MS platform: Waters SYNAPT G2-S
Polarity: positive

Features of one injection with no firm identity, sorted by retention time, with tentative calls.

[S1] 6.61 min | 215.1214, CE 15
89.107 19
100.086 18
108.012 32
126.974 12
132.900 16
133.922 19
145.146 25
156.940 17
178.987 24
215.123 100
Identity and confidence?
No annotation.

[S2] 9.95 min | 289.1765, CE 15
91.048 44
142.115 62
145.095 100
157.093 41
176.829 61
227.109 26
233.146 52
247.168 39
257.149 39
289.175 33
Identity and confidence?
Possibly a dimer of the ion at 145.095. Neutral losses: CH4O to 257.149, C2H2O to 247.168.

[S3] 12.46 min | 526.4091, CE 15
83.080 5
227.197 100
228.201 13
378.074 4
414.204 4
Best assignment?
Tentative formulas, best first: C30H56NO6+ (score 0.12, explains 37%).

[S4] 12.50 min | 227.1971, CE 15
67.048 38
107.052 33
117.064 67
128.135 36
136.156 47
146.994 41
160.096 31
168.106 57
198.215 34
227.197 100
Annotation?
Unknown.
